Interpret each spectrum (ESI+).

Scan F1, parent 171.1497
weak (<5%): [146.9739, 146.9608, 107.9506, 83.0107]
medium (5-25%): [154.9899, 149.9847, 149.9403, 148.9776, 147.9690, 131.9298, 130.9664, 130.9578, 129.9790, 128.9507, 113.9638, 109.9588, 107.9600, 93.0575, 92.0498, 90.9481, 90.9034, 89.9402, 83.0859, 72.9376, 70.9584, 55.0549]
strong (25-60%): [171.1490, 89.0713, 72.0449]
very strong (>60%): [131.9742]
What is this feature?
Tentative composition C9H19N2O+. Some main peaks are unassigned, so the spectrum may be mixed. It comes off at 91 s.

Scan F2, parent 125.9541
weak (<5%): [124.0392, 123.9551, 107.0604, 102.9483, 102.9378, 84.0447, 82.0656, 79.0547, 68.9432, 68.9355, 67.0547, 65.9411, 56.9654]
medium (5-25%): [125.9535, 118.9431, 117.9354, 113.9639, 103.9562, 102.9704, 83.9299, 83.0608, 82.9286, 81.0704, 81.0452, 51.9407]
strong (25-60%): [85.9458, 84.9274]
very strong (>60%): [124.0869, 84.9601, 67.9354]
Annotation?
Likely inorganic or metal-containing ion. It comes off at 93 s.

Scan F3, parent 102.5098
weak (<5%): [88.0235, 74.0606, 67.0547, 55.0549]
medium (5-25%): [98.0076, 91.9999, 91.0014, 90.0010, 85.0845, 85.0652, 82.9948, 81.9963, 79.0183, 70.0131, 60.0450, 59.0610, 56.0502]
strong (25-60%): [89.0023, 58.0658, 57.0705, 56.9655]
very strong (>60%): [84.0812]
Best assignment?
Unknown. It comes off at 94 s.

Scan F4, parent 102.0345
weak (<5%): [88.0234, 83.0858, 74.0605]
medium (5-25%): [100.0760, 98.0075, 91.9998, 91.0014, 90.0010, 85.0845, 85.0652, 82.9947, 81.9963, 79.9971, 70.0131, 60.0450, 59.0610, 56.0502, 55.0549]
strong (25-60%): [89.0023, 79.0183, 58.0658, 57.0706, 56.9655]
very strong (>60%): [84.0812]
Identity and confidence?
Not annotated. It comes off at 91 s.

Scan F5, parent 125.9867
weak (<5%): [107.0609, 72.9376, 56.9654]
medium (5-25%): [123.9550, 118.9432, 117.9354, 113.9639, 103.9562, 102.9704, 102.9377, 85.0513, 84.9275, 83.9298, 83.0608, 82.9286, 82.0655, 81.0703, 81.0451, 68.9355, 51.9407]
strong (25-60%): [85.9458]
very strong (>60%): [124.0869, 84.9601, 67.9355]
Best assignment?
Unknown. It comes off at 93 s.

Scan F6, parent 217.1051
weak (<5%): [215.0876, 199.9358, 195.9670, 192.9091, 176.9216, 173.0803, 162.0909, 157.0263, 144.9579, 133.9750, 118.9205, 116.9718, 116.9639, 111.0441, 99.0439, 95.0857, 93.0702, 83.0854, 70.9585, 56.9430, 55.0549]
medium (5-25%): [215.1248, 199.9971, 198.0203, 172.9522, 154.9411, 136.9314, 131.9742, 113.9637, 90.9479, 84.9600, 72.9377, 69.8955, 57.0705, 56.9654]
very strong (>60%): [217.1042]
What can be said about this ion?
Tentative composition C8H18NaO5+. This spectrum alone may not be enough to confirm it. Some main peaks are unassigned, so the spectrum may be mixed. It comes off at 92 s.

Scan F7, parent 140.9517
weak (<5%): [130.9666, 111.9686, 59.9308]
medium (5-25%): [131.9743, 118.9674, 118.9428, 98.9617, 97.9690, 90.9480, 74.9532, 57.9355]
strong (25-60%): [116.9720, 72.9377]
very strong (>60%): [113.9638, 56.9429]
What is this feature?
Likely inorganic or metal-containing ion. It comes off at 92 s.

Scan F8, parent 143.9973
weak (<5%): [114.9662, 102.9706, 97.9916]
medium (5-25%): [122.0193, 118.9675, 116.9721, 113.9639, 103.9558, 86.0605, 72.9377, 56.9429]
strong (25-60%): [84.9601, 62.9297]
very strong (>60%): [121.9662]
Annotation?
Likely inorganic or metal-containing ion. It comes off at 91 s.

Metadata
MS platform: Q Exactive Plus
Preparation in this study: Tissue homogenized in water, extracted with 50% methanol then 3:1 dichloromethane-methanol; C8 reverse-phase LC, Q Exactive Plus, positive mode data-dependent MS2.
Sample: run type: standard; method: C8 reverse phase, positive mode ddMS2, Q Exactive Plus
Study: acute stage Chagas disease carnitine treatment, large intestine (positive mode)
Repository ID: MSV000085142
